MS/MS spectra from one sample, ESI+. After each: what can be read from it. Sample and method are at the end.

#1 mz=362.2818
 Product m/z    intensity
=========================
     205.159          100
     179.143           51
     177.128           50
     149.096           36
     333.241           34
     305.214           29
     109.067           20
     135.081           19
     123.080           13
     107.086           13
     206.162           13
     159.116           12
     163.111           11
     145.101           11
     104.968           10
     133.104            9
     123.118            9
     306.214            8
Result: Fragments with one fitting formula: 145.101 C11H13+, 123.118 C9H15+, 107.086 C8H11+. Retention 516 s.

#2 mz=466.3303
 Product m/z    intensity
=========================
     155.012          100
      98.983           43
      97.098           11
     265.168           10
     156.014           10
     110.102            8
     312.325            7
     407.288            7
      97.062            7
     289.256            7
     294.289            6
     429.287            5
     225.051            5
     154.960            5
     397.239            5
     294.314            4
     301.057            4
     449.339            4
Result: Best ion formula, uncertain: C23H49NO6P+. Retention 529 s.

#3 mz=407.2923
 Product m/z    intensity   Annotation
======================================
     155.010          100   C3H8O5P+
      98.985           81     H4O4P+
     143.088           20
     268.183           20
     195.114           19  C8H20O3P+
     173.095           17   C12H13O+
     171.118           16    C13H15+
     227.144           15
     186.135           15
     311.230           14
     241.158           12 C10H26O4P+
     213.130           11
     267.172           10 C12H28O4P+
     157.082           10
     157.098           10
     133.095           10
     182.112           10
     235.146            9 C11H24O3P+
Result: Best ion formula, uncertain: C21H44O5P+. Confidence 0.60. Retention 543 s.

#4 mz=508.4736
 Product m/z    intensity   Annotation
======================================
     262.252          100   C18H32N+
     234.220           33   C16H28N+
     263.255           27
     280.260           17
     222.226            8
     252.228            6
     235.224            6
     228.230            5
     133.095            4
     149.132            4    C11H17+
     414.413            4
     122.107            4
     490.471            4
     163.147            4
     206.910            4
     305.195            4
     282.271            4
     119.081            4
Result: Probably Cer 32:2;O2, C32H61NO3, as [M+H]+. Confidence 0.75. Retention 545 s.

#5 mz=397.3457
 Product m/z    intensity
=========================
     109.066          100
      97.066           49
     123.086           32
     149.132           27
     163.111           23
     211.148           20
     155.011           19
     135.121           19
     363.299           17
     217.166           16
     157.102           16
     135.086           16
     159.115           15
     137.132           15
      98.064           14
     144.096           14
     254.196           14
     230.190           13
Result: Best ion formula, uncertain: C28H45O+. Much of the strong signal is not assigned to this ion. Retention 548 s.

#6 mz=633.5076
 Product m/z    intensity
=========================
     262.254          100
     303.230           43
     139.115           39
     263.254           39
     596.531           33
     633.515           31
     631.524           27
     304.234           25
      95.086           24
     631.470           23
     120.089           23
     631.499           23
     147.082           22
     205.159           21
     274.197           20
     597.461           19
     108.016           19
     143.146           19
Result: Fragments with one fitting formula: 95.086 C7H11+. Retention 551 s.

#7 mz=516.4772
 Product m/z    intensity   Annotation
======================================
     260.237          100   C18H30N+
     261.238           23
     262.258           16
     256.263           15  C16H34NO+
     278.247           11  C18H32NO+
     263.259            9
     133.098            9
     217.188            8
     159.115            7
      96.081            7    C6H10N+
     105.071            6      C8H9+
     236.923            6
     122.098            6
     497.262            6
     260.044            6
     119.084            6
     184.122            5
     109.101            5     C8H13+
Result: Composition C34H62NO2+; not identified further. Class: Fatty Acyls. Confidence 0.99. Retention 556 s.

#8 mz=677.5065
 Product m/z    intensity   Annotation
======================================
     677.507          100  precursor
     435.285           14 C22H40N2NaO5+
     590.476            9
     659.493            6 C37H68N2NaO6+ loss of H2O
     591.488            6
     674.567            2
     348.253            2
     572.456            2
     417.272            2 C22H38N2NaO4+
     436.295            2
     397.236            2 C20H33N2O6+
     437.292            2
     612.491            2
     157.107            2
     276.268            1
     161.098            1
     144.105            1
     249.172            1
Result: Best ion formula, uncertain: C37H70N2NaO7+. Confidence 0.63. Retention 564 s.
Structure candidates for C37H70N2O7 [M+Na]+, most likely first: CC(C)CCCCCCCCCCCC(=O)OC(CCCCCCCCCCCC(C)C)CC(=O)NCC(=O)NC(CO)C(=O)O: 44%; other: 56%

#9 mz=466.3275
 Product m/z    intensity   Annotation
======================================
     155.010          100   C3H8O5P+
     168.996           18
      98.981           16
     173.015           14
     225.052           13  C7H14O6P+
     137.000           12   C3H6O4P+
     227.016           11
     175.004           10
     109.104            9
     119.057            9
     142.078            9
     411.218            9
     293.176            9
     293.207            8
     200.079            7
     157.159            7   C10H21O+
     464.390            6
     281.290            5
Result: Best ion formula, uncertain: C23H49NO6P+. Confidence 0.70. Retention 567 s.

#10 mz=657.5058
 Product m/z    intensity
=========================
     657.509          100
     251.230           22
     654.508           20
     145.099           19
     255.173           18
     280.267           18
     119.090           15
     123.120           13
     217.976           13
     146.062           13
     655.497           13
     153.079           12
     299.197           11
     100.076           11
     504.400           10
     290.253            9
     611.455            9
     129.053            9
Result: Best ion formula, uncertain: C39H70NaO6+. This spectrum alone may not be enough to confirm it. Retention 570 s.

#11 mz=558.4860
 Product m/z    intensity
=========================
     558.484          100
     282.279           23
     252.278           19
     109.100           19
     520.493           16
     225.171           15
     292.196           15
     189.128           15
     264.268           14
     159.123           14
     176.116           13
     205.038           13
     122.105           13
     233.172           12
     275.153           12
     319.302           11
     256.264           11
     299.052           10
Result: Best ion formula, uncertain: C34H65NNaO3+. Another ion of the same compound would help confirm this. Retention 573 s.

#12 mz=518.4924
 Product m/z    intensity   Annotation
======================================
     262.252          100   C18H32N+
     280.265           19  C18H34NO+
     263.254           16
     250.250            6
     256.259            4
     264.263            3
     109.103            3
     245.229            3
     193.197            3
     251.268            3
     122.093            3
     282.273            3
     108.078            2
     111.116            2
     175.152            2
     133.102            2
     201.172            2
     264.231            2
Result: Composition C34H64NO2+; not identified further. A better scan would help confirm this. Confidence 0.95. Retention 575 s.

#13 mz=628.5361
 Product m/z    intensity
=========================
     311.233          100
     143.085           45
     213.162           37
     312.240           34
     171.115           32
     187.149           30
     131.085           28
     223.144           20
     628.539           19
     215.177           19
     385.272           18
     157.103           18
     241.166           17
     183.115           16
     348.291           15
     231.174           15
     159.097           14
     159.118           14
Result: Fragments with one fitting formula: 159.118 C12H15+, 143.085 C11H11+. Retention 586 s.

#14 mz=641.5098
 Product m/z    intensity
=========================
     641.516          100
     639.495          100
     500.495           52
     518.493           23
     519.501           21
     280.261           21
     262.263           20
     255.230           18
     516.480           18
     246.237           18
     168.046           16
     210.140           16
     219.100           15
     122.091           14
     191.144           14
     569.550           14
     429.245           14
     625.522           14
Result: Neutral losses: C2H8NO4P to 500.495. Retention 586 s.

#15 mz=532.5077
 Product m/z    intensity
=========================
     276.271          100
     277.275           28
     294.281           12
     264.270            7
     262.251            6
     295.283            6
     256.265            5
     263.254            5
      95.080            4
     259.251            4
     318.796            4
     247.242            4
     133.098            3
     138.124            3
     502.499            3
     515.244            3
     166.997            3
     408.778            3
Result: Best ion formula, uncertain: C35H66NO2+. A better scan would help confirm this. Much of the strong signal is not assigned to this ion. Retention 588 s.

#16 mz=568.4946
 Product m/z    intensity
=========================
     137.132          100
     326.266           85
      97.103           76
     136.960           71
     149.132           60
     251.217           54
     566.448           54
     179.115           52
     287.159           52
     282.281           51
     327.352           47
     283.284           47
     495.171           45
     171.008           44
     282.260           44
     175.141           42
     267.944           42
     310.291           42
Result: Best ion formula, uncertain: C34H66NO5+. Much of the strong signal is not assigned to this ion. Retention 589 s.

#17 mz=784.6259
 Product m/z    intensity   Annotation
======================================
     276.270          100   C19H34N+
     277.270           28
     586.549           15
     295.280           11
     328.321           11 C20H42NO2+
     605.578           10
     604.571            9 C39H74NO3+
     260.243            9
     424.381            8 C26H50NO3+
     259.244            8    C19H31+
     119.085            7     C9H11+
     329.328            7
     111.119            6
     310.328            6
     215.183            6
     233.228            5    C17H29+
     329.297            5
     294.281            5  C19H36NO+
Result: Best ion formula, uncertain: C45H86NO9+. Confidence 0.75. Retention 592 s.

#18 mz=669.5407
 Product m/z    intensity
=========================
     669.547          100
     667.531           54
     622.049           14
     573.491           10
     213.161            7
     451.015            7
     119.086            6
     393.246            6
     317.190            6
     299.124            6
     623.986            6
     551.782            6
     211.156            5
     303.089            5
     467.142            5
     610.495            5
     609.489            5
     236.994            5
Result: Fragments with one fitting formula: 119.086 C9H11+. Tentative formulas, best first: C38H73N2O7+, score 0.09. Retention 601 s.

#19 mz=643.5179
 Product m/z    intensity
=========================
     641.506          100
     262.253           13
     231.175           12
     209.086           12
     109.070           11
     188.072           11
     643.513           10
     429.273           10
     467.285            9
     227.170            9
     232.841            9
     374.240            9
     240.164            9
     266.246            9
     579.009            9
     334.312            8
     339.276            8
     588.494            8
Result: Best ion formula, uncertain: C36H72N2O5P+. This spectrum alone may not be enough to confirm it. Retention 603 s.

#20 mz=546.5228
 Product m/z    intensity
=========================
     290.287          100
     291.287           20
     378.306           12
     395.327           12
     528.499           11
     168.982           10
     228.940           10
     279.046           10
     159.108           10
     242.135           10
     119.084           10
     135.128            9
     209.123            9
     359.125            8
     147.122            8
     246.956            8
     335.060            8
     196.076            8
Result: Composition C36H68NO2+; not identified further. Another ion of the same compound would help confirm this. Much of the strong signal is not assigned to this ion. Retention 607 s.

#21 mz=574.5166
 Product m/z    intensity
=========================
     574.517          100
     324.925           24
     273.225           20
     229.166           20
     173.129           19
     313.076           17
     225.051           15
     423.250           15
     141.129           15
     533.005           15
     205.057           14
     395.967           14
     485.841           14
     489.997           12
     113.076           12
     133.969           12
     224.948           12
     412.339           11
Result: Composition C35H69NNaO3+; not identified further. Another ion of the same compound would help confirm this. Much of the strong signal is not assigned to this ion. Retention 609 s.

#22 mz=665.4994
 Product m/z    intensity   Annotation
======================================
     558.480          100
     148.008           82
     540.467           74
     622.024           74
     384.215           58
     662.442           39
     406.190           39
     560.505           26
     559.486           24
     130.005           19
     663.347           13
     407.206           13
     226.955           13
     385.217           13
     386.212           12 C19H33NO5P+
     541.502           12
     663.433           12
     410.206           11 C19H34NNaO5P+
Result: C36H71N2NaO5P+; most likely C36H71N2O5P as [M+Na]+. No structure assigned. Class: Sphingolipids. Another ion of the same compound would help confirm this. Confidence 0.86. Retention 732 s.

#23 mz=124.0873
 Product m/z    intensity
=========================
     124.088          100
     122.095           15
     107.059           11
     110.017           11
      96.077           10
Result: Best ion formula, uncertain: C6H10N3+. Retention 733 s.

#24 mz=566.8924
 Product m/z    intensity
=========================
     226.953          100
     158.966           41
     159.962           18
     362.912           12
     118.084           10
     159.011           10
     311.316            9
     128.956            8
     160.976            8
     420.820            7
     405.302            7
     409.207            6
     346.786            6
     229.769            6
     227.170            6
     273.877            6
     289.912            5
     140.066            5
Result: Likely inorganic or metal-containing ion. A better scan would help confirm this. Confidence 0.65. Retention 735 s.

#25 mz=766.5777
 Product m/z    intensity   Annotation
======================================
     184.075          100
     185.080           14
     128.958           12
     184.898           10
     184.119            9
     146.979            9
     492.833            9
     677.941            9
     340.791            8
     191.000            8
     404.744            8
     483.013            7
     578.797            7
     184.036            7 C4H11NO5P+
     147.060            7
     158.016            7
     713.946            6
     328.712            6
Result: Best ion formula, uncertain: C44H81NO7P+. Class: Glycerophospholipids. Confidence 0.86. Retention 739 s.

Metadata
Organism or sample type: Oculina patagonica
MS platform: maXis
This injection: method: C18 reversed phase, ESI positive, maXis Q-TOF; setting: 28 °C; treatment: coral with the two vibrios in the same membrane; material: coral tissue
Dataset: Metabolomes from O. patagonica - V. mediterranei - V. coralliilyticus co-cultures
